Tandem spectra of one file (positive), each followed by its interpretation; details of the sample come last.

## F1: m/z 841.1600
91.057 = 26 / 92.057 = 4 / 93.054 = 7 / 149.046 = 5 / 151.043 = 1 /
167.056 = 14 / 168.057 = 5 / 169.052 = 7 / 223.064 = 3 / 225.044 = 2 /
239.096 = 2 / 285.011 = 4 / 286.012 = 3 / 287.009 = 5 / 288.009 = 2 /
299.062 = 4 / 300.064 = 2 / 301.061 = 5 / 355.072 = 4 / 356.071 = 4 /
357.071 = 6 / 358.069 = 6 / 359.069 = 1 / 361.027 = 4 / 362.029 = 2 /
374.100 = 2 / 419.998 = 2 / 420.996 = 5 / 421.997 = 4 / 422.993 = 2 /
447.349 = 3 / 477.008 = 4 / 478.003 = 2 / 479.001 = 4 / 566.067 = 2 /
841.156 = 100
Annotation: By mass alone: 149.046 C6H5N4O+, 93.054 C3H9O3+. No formula scored well. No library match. Retention 12.7 min.

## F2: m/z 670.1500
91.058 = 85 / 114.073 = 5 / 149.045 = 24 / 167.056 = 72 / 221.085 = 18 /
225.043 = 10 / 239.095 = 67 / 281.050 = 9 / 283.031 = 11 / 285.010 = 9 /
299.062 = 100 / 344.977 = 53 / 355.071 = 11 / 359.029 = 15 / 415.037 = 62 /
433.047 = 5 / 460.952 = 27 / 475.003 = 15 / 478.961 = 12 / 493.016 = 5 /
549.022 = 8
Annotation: Reads as siloxane background ion. (p = 0.95). Retention 12.5 min.

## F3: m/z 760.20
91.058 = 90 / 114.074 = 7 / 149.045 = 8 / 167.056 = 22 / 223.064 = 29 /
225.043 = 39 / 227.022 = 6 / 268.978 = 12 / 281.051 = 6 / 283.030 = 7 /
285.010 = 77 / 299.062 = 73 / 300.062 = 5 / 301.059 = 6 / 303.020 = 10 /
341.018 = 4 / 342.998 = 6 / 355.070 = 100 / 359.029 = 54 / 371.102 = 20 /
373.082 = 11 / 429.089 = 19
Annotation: Reads as siloxane background ion. (p = 0.95). Retention 12.7 min.

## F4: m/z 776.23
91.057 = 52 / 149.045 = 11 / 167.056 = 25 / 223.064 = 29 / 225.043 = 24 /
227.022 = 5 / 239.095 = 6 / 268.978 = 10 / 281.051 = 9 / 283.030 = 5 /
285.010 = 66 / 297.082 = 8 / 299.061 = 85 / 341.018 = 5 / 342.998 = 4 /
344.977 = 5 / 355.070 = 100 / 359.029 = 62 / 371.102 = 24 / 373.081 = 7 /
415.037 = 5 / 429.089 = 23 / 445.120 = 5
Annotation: Reads as siloxane background ion. (p = 0.95). Retention 12.6 min.

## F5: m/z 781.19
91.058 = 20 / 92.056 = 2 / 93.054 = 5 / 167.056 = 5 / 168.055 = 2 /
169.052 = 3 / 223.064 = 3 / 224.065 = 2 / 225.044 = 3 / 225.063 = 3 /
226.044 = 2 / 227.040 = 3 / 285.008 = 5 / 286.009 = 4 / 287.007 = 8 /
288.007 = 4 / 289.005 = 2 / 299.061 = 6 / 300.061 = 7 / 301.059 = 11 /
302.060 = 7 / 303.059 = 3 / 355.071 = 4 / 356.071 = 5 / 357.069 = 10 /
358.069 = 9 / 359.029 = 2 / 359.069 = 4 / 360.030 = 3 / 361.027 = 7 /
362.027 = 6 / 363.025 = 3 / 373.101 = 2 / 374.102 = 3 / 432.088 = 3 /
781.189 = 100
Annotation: By mass alone: 93.054 C3H9O3+. No formula scored well. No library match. Retention 12.6 min.

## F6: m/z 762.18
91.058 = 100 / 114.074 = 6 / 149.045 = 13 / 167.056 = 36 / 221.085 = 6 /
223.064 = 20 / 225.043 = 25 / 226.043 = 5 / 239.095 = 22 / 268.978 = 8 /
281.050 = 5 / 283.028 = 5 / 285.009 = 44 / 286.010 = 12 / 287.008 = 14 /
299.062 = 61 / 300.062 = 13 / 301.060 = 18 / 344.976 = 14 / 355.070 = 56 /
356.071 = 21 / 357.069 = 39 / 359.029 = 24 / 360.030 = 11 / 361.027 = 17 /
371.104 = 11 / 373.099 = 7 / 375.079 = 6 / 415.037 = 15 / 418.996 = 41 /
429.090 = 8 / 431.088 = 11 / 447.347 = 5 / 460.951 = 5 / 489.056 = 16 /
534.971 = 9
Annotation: Reads as siloxane background ion. (p = 0.95). Retention 12.7 min.

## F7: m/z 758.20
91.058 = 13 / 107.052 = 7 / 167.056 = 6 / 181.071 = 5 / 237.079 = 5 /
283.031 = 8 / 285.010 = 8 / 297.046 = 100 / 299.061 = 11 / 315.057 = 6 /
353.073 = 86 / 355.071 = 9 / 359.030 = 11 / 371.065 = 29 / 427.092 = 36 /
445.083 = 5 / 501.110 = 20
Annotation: Reads as siloxane background ion. This scan alone may not settle the call. (p = 0.93). Retention 12.5 min.

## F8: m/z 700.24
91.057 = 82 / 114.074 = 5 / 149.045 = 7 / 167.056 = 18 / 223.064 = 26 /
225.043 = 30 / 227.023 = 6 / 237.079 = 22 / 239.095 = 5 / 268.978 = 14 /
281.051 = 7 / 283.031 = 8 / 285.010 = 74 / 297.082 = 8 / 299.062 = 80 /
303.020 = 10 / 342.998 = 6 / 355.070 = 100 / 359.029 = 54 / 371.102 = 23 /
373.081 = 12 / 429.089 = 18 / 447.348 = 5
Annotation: Reads as siloxane background ion. (p = 0.95). Retention 12.7 min.

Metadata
Source given for the study: environmental samples
MS platform: Q Exactive
Study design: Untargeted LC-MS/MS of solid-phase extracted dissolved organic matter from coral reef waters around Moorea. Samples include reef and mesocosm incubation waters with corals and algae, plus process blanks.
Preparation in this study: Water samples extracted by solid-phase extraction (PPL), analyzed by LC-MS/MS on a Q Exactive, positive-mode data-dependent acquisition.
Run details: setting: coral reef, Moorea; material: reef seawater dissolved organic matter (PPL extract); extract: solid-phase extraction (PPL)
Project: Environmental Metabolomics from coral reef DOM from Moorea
